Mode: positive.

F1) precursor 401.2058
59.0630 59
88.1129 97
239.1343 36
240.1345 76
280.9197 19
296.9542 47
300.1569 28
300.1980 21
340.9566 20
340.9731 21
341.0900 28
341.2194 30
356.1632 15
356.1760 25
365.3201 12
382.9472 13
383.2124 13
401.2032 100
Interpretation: By mass alone: 88.1129 C5H14N+. RT 0.9 min.

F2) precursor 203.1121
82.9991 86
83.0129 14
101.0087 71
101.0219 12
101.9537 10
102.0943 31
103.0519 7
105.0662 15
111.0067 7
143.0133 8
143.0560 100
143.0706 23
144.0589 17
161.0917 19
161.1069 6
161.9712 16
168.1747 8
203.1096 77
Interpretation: Unknown. RT 0.9 min.

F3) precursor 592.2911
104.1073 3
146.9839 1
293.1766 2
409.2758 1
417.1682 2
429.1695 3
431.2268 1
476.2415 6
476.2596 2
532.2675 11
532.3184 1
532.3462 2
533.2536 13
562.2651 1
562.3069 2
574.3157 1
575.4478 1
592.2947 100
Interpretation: Losses from the precursor: C2H4O2 to 532.2675. By mass alone: 104.1073 C5H14NO+. RT 1.2 min.

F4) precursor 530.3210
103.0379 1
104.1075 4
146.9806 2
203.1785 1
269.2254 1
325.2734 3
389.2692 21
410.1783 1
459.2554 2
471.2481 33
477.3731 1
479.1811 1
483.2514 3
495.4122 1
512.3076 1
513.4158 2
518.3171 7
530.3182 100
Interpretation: Composition C25H50NNaO7P+; not identified further. A better scan would help confirm this. RT 1.4 min.
Fragment ions: 104.1075 C5H14NO+ | 146.9806 C2H5NaO4P+ | 325.2734 C20H37O3+ | 389.2692 C24H37O4+ | 471.2481 C22H41NaO7P+ | 530.3182 C25H50NNaO7P+ (precursor)

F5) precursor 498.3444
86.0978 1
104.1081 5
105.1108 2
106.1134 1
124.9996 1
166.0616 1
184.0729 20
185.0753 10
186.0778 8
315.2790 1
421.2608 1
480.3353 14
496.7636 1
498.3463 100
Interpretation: Ion formula probably C24H51NO7P+. What was isolated is the M+2 isotope of that ion. RT 1.5 min.

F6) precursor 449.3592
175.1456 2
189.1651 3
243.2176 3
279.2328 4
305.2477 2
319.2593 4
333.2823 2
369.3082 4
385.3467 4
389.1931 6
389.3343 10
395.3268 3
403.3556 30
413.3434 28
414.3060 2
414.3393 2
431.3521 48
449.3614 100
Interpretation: Ion formula probably C28H49O4+. This ion alone may not settle the call. RT 1.9 min.
Fragment ions: 279.2328 C18H31O2+ | 305.2477 C20H33O2+ | 385.3467 C27H45O+ | 403.3556 C27H47O2+ | 413.3434 C28H45O2+ | 431.3521 C28H47O3+ | 449.3614 C28H49O4+ (precursor)

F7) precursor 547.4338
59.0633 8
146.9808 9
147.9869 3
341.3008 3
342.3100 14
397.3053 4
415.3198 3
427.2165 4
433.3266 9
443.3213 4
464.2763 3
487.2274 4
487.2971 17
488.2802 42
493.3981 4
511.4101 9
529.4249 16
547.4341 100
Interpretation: Losses from the precursor: H2O to 529.4249, 2 H2O to 511.4101. RT 2.1 min.

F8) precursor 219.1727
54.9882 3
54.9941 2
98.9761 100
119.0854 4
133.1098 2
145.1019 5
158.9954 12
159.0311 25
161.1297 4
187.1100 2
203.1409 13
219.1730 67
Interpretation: Ion formula probably C15H23O+. This spectrum alone may not be enough to confirm it. Much of the strong signal is not assigned to this ion. RT 2.1 min.

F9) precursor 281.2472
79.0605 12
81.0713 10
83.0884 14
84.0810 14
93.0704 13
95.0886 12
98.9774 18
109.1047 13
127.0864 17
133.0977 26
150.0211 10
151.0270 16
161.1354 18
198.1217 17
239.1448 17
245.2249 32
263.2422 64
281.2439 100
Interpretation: Losses from the precursor: 2 H2O to 245.2249. By mass alone: 93.0704 C7H9+. RT 2.6 min.

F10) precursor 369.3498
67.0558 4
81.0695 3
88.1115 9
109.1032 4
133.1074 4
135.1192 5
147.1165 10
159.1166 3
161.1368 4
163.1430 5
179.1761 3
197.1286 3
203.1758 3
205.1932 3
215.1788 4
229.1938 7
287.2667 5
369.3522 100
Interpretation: Ion formula probably C27H45+. RT 2.9 min.

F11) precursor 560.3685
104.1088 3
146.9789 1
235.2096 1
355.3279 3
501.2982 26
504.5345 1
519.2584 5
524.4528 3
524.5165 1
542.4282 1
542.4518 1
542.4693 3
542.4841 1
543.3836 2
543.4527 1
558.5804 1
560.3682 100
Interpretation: Composition C27H56NNaO7P+; not identified further. A better scan would help confirm this. RT 2.9 min.

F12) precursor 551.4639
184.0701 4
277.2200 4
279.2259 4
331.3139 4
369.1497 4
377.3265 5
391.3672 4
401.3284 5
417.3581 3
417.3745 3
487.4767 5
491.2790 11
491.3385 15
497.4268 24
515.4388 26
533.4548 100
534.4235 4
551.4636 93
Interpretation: Losses from the precursor: H2O to 533.4548. RT 2.9 min.

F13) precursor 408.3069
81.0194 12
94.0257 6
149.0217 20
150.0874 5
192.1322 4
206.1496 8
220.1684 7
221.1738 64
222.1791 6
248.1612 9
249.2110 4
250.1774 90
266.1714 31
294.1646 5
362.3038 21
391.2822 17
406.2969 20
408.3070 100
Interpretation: Ion formula probably C24H42NO4+. A better scan would help confirm this. RT 3.0 min.

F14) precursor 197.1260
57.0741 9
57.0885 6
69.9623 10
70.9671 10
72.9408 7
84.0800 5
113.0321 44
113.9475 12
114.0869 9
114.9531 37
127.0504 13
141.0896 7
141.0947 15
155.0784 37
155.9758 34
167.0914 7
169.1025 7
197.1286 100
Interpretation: Losses from the precursor: C3H6 to 155.0784. By mass alone: 84.0800 C5H10N+. RT 3.0 min.

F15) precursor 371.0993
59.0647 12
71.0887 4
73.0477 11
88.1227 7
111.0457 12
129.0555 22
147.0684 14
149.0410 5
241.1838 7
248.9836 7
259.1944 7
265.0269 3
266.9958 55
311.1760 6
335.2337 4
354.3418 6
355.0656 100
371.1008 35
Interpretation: Reads as siloxane background ion. RT 3.0 min.

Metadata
Source given for the study: Homo sapiens
Project: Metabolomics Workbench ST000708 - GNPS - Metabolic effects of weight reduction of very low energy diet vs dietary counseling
